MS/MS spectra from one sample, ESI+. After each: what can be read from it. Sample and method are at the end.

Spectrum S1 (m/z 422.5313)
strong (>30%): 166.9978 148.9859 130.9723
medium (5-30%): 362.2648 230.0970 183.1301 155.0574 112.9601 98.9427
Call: Reads as inorganic or metal-containing ion. Estimated probability 0.80. Retention time: 5.4 min.

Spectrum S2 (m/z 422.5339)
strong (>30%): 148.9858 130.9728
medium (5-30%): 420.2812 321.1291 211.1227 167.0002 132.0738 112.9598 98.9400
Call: Reads as inorganic or metal-containing ion. Estimated probability 0.80. Retention time: 5.4 min.

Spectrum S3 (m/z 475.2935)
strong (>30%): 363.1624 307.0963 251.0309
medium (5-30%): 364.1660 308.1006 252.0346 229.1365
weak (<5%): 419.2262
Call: Tentative composition C26H35N8O+. Another ion of the same compound would help confirm this. Some main peaks are unassigned, so the spectrum may be mixed. Retention time: 5.8 min.

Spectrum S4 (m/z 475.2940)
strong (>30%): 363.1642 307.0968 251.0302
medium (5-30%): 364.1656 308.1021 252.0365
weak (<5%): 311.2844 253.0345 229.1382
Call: Tentative composition C26H35N8O+. Another ion of the same compound would help confirm this. Some main peaks are unassigned, so the spectrum may be mixed. Retention time: 5.9 min.

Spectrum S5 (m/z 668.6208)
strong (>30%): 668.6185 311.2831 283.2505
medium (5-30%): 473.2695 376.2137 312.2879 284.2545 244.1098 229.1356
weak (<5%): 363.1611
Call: Tentative composition C41H82NO5+. The call may need more than this one scan. Retention time: 6.2 min.

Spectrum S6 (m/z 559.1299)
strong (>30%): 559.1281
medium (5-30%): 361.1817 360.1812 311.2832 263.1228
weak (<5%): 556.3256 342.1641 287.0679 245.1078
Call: Tentative composition C26H25ClN6NaO3S+. A better scan would help confirm this. Estimated probability 0.69. Retention time: 6.2 min.
Peak formulas, by exact mass: 559.1281 precursor; 360.1812 C21H22N5O+ loss of C5H3ClNNaO2S
Structure candidates for C26H25ClN6O3S [M+Na]+, most likely first: N#CCCN(C1CCCC1)S(=O)(=O)c1ccc(Nc2ncc3c(n2)-c2ccc(Cl)cc2NC(=O)C3)cc1: 8%; [C-]#[N+]CCN(C1CCCC1)S(=O)(=O)c1ccc(Nc2ncc3c(n2)-c2ccc(Cl)cc2NC(=O)C3)cc1: 3%; something else: 89%

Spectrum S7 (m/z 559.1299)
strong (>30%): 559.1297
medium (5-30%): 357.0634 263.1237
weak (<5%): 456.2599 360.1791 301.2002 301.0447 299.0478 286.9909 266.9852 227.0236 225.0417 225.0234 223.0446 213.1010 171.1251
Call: Tentative composition C26H25ClN6NaO3S+. A better scan would help confirm this. Estimated probability 0.69. Retention time: 6.2 min.
Structure candidates for C26H25ClN6O3S [M+Na]+, most likely first: N#CCCN(C1CCCC1)S(=O)(=O)c1ccc(Nc2ncc3c(n2)-c2ccc(Cl)cc2NC(=O)C3)cc1: 8%; [C-]#[N+]CCN(C1CCCC1)S(=O)(=O)c1ccc(Nc2ncc3c(n2)-c2ccc(Cl)cc2NC(=O)C3)cc1: 3%; something else: 89%

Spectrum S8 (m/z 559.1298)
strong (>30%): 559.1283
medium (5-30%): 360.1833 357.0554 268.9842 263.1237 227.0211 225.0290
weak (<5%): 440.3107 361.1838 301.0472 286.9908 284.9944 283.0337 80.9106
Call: Tentative composition C26H25ClN6NaO3S+. A better scan would help confirm this. Estimated probability 0.69. Retention time: 6.3 min.
Peak formulas, by exact mass: 559.1283 precursor; 360.1833 C23H24N2O2+•
Structure candidates for C26H25ClN6O3S [M+Na]+, most likely first: N#CCCN(C1CCCC1)S(=O)(=O)c1ccc(Nc2ncc3c(n2)-c2ccc(Cl)cc2NC(=O)C3)cc1: 8%; [C-]#[N+]CCN(C1CCCC1)S(=O)(=O)c1ccc(Nc2ncc3c(n2)-c2ccc(Cl)cc2NC(=O)C3)cc1: 3%; something else: 89%

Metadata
Organism: Staphylococcus sp.
MS platform: impact HD
Run details: extract: SPE HLB, 100% MeOH elution; medium: TSB; material: culture extract of skin isolate; setting: human skin isolate
Dataset: Human Skin Microbiome Isolates
MassIVE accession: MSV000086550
